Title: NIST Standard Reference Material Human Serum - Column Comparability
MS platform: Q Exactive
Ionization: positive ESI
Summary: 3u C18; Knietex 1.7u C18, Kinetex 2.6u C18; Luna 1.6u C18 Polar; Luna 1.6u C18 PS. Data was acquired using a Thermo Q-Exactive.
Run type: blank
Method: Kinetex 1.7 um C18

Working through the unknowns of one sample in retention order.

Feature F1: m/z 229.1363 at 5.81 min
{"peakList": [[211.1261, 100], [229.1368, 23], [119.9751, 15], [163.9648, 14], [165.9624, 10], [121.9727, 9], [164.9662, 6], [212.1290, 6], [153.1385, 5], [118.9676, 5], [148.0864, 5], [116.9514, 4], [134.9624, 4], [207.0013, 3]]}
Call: Formula candidates: C11H21N2OS+ (24% of fragment height). Losses from the precursor: H2O to 211.1261.

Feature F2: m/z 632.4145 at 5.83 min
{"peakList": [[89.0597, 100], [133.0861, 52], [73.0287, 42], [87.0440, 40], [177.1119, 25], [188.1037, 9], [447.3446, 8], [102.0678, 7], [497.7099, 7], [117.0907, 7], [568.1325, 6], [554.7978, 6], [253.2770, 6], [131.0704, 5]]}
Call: Formula candidates: C36H58NO8+ (81% of fragment height). Assuming C36H58NO8+: fragments: 447.3446 C28H47O4+, 131.0704 C6H11O3+, 117.0907 C6H13O2+, 87.0440 C4H7O2+, 73.0287 C3H5O2+.

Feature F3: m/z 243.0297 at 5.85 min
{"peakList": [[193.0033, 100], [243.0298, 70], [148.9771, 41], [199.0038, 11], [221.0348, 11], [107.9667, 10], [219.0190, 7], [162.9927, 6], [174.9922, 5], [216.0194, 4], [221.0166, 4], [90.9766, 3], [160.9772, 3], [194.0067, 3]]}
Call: Reads as metal adduct ion. Estimated probability 0.58.

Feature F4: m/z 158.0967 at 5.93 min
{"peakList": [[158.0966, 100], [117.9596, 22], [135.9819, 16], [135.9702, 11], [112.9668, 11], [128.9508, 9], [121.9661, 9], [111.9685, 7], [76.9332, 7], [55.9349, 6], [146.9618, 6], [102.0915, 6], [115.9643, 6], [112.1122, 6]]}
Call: No annotation.

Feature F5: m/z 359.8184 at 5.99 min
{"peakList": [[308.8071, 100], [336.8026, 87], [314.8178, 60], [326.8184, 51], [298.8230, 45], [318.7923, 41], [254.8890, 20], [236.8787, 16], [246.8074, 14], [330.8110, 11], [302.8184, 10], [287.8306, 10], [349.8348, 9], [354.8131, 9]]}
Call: Reads as inorganic or metal-containing ion. Estimated probability 0.80.

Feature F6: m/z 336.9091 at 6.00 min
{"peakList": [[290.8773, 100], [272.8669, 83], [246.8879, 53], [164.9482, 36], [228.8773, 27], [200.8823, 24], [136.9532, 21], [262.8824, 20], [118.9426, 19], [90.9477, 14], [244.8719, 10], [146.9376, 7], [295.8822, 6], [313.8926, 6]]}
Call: Reads as inorganic or metal-containing ion. Estimated probability 0.80.

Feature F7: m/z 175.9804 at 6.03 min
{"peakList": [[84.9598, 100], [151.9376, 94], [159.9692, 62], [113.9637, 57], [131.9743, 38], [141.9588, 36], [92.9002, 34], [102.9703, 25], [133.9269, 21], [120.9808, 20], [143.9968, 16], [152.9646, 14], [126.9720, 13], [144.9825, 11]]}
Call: Reads as inorganic or metal-containing ion. Estimated probability 0.80.

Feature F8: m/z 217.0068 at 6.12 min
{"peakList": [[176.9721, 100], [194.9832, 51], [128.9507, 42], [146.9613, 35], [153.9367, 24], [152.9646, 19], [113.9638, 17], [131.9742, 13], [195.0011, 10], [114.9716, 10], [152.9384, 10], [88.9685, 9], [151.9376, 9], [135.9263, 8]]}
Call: Reads as inorganic or metal-containing ion. Estimated probability 0.80.

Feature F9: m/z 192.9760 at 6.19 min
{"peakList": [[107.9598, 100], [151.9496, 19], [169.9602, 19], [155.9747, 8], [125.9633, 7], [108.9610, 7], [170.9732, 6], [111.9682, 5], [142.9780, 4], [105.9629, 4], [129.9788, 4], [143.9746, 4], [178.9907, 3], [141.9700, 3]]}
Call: Reads as inorganic or metal-containing ion. Estimated probability 0.80.

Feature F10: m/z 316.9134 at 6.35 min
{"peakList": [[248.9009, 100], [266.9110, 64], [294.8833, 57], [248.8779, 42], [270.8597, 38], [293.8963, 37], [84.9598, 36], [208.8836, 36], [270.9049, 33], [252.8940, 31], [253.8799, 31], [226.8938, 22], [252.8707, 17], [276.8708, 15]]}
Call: Reads as inorganic or metal-containing ion. Estimated probability 0.80.

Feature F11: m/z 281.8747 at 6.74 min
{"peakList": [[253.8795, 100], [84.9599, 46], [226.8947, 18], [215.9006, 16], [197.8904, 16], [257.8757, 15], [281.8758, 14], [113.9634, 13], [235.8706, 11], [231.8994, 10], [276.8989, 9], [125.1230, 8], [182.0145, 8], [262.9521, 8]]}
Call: Reads as inorganic or metal-containing ion. Estimated probability 0.65.

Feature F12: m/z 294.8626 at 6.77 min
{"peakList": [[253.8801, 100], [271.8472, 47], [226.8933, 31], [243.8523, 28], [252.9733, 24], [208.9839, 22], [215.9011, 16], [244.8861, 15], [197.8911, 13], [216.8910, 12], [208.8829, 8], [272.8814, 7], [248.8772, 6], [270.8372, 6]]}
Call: Reads as inorganic or metal-containing ion. Estimated probability 0.80.

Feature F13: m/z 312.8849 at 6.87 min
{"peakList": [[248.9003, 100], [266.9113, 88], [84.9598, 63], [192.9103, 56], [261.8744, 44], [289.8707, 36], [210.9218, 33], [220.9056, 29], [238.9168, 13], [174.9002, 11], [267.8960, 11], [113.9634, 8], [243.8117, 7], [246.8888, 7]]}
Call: Reads as inorganic or metal-containing ion. Estimated probability 0.80.

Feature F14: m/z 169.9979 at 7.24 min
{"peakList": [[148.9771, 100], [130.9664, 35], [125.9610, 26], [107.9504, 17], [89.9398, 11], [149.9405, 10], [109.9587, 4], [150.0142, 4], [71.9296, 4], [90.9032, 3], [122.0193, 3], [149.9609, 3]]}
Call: Reads as inorganic or metal-containing ion. Estimated probability 0.80.

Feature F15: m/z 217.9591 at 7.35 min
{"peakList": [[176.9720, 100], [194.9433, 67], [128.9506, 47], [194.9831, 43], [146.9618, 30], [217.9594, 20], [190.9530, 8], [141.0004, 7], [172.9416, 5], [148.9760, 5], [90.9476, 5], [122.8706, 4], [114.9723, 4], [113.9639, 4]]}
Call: Reads as inorganic or metal-containing ion. Estimated probability 0.80.

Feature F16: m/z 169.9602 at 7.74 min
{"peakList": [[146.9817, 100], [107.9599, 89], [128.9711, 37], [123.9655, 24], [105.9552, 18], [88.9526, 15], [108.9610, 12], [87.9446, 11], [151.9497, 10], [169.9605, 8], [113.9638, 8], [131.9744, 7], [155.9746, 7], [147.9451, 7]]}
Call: Reads as inorganic or metal-containing ion. Estimated probability 0.80.

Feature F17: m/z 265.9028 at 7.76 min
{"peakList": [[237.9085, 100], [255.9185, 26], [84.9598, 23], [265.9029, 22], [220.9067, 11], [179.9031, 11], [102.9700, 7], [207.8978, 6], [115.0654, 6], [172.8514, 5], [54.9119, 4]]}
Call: Reads as inorganic or metal-containing ion. Estimated probability 0.80.

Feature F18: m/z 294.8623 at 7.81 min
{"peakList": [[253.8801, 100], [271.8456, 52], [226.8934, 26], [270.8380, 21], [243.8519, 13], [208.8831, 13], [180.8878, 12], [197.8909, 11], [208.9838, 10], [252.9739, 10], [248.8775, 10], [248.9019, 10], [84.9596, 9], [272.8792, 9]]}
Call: Reads as inorganic or metal-containing ion. Estimated probability 0.80.

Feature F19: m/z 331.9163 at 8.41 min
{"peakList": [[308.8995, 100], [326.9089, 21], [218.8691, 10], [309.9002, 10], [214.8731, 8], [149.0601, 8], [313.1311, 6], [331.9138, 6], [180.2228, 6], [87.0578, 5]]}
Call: Reads as inorganic or metal-containing ion. Estimated probability 0.80.

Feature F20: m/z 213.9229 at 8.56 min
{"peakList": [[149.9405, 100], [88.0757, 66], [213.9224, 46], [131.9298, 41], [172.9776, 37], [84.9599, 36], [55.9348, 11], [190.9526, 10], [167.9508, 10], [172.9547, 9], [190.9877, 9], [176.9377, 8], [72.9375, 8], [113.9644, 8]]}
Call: Reads as inorganic or metal-containing ion. Estimated probability 0.80.

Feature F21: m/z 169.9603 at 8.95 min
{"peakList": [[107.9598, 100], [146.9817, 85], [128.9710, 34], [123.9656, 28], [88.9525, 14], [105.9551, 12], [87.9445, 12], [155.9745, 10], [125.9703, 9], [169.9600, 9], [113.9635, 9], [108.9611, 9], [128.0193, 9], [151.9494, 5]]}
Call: Reads as inorganic or metal-containing ion. Estimated probability 0.80.

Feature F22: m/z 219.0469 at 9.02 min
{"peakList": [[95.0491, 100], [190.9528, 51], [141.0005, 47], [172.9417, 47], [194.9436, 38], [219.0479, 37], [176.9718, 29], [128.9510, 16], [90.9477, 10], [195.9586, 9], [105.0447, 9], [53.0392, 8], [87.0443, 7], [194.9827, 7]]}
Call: Likely Diphenylsulfone, O=S(=O)(c1ccccc1)c1ccccc1 or a close isomer (C12H10O2S, [M+H]+).

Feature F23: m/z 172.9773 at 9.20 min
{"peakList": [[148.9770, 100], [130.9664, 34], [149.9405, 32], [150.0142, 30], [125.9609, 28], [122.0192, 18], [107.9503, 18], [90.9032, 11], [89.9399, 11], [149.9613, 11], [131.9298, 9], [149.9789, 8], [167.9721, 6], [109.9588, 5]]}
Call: Reads as inorganic or metal-containing ion. Estimated probability 0.80.

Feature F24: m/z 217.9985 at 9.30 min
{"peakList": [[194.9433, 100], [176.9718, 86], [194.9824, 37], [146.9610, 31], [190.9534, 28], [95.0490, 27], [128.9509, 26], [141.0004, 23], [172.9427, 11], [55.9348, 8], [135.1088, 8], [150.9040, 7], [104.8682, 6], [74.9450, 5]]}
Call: Reads as inorganic or metal-containing ion. Estimated probability 0.80.

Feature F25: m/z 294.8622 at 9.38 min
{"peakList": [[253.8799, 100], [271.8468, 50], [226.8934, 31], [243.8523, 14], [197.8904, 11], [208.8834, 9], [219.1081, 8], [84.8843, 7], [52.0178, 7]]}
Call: Reads as inorganic or metal-containing ion. Estimated probability 0.80.

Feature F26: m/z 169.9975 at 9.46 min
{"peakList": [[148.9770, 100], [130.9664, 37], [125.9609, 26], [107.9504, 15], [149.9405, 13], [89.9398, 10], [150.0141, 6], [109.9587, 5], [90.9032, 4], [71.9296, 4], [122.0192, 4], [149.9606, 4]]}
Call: Reads as inorganic or metal-containing ion. Estimated probability 0.80.

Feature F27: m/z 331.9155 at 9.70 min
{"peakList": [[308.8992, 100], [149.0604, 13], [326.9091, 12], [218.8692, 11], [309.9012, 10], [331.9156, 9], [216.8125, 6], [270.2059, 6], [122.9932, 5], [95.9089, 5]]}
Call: Reads as inorganic or metal-containing ion. Estimated probability 0.80.

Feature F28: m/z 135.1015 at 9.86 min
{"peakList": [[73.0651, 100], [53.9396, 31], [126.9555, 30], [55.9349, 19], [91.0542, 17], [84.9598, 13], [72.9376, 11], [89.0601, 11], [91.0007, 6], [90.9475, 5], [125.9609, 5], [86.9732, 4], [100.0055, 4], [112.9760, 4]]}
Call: Likely 2-(2-Ethoxyethoxy)ethanol, CCOCCOCCO (C6H14O3, [M+H]+).

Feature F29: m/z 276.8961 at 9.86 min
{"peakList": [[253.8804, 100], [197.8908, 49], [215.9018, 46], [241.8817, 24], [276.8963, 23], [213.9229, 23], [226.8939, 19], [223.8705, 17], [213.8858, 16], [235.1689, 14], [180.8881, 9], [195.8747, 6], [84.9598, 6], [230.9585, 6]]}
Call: Reads as inorganic or metal-containing ion. Estimated probability 0.80.
